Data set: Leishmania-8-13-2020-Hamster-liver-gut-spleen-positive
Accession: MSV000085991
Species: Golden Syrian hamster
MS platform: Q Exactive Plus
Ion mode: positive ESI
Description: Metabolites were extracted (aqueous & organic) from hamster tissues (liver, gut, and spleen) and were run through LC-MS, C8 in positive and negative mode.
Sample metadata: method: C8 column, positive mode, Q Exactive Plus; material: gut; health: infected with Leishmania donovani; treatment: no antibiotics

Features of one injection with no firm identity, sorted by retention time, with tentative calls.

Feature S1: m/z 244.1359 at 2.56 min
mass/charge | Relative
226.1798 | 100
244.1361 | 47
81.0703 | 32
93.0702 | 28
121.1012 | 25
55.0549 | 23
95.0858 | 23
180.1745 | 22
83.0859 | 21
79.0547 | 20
C12H22NO2S+; most likely C12H21NO2S as [M+H]+. No structure assigned.
Ranked candidates for C12H21NO2S [M+H]+: 18% CCCCCC=CCC1NC(C(=O)O)CS1 (in silico); 82% not listed
Annotated peaks: 55.0549 = C4H7+; 79.0547 = C6H7+; 81.0703 = C6H9+; 83.0859 = C6H11+; 93.0702 = C7H9+; 95.0858 = C7H11+; 121.1012 = C9H13+; 180.1745 = C12H22N+ (O2S lost); 244.1361 = precursor

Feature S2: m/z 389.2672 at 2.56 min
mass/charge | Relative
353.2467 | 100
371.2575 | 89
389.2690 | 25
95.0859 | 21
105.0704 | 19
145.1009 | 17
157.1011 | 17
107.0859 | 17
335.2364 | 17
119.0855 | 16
Neutral losses: H2O to 371.2575, 2 H2O to 353.2467, 3 H2O to 335.2364. Small ions: 157.1011 C12H13+, 145.1009 C11H13+, 119.0855 C9H11+, 107.0859 C8H11+, 105.0704 C8H9+, 95.0859 C7H11+.

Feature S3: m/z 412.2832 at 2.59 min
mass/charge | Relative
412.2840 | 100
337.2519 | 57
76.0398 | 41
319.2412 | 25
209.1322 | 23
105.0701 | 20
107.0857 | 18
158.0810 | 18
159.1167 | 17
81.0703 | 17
C26H38NO3+; most likely C26H41NO5 as [M+H-2H2O]+. No structure assigned. Likely class: Steroids and steroid derivatives.
Annotated peaks: 76.0398 = C2H6NO2+; 81.0703 = C6H9+; 105.0701 = C8H9+; 107.0857 = C8H11+; 158.0810 = C7H12NO3+; 159.1167 = C12H15+; 209.1322 = C16H17+; 319.2412 = C24H31+ (C2H7NO3 lost); 337.2519 = C24H33O+ (C2H5NO2 lost); 412.2840 = precursor

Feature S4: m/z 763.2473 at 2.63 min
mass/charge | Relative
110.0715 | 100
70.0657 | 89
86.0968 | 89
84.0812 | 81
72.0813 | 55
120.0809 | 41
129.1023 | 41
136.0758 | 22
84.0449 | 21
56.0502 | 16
Small ions: 120.0809 C8H10N+, 110.0715 C5H8N3+, 86.0968 C5H12N+, 84.0812 C5H10N+, 84.0449 C4H6NO+, 72.0813 C4H10N+, 70.0657 C4H8N+, 56.0502 C3H6N+.

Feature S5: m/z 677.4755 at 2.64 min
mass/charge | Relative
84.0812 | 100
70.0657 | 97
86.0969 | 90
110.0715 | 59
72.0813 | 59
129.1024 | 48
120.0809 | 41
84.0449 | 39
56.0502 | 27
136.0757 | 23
Small ions: 120.0809 C8H10N+, 110.0715 C5H8N3+, 86.0969 C5H12N+, 84.0812 C5H10N+, 84.0449 C4H6NO+, 72.0813 C4H10N+, 70.0657 C4H8N+, 56.0502 C3H6N+.

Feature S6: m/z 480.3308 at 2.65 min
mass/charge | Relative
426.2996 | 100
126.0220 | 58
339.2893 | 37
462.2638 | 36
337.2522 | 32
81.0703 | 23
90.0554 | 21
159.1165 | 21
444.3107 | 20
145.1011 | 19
Likely Ala-CA, CC(NC(=O)CCC(C)C1CCC2C3C(O)CC4CC(O)CCC4(C)C3CC(O)C12C)C(=O)O or a close isomer (C27H45NO6, [M+H]+).
Annotated peaks: 81.0703 = C6H9+; 90.0554 = C3H8NO2+; 145.1011 = C11H13+; 159.1165 = C12H15+; 337.2522 = C24H33O+; 339.2893 = C21H39O3+; 426.2996 = C27H40NO3+ (3 H2O lost); 444.3107 = C27H42NO4+ (2 H2O lost)

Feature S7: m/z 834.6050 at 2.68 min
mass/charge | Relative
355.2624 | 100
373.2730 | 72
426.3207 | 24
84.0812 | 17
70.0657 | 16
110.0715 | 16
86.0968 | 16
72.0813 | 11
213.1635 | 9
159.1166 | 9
Tentatively cholic acid, CC(CCC(=O)O)C1CCC2C3C(O)CC4CC(O)CCC4(C)C3CC(O)C12C (C24H40O5, [2M+NH4]+). Another ion of the same compound would help confirm this.
Annotated peaks: 70.0657 = C4H8N+; 72.0813 = C4H10N+; 84.0812 = C5H10N+; 86.0968 = C5H12N+; 159.1166 = C12H15+; 213.1635 = C16H21+; 355.2624 = C24H35O2+; 373.2730 = C24H37O3+; 426.3207 = C24H44NO5+

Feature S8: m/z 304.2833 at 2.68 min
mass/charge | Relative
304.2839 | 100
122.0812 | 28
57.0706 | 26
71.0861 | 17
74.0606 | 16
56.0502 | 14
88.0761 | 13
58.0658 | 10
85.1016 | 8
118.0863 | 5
C17H38NO3+; most likely C17H37NO3 as [M+H]+. No structure assigned.
Ranked candidates for C17H37NO3 [M+H]+: 49% N,N-bis(2-hydroxyethyl)tridecan-1-amine oxide, CCCCCCCCCCCCC[N+]([O-])(CCO)CCO; 51% not listed
Annotated peaks: 56.0502 = C3H6N+; 57.0706 = C4H9+; 58.0658 = C3H8N+; 71.0861 = C5H11+; 74.0606 = C3H8NO+; 85.1016 = C6H13+; 88.0761 = C4H10NO+; 118.0863 = C5H12NO2+; 122.0812 = C4H12NO3+; 304.2839 = precursor
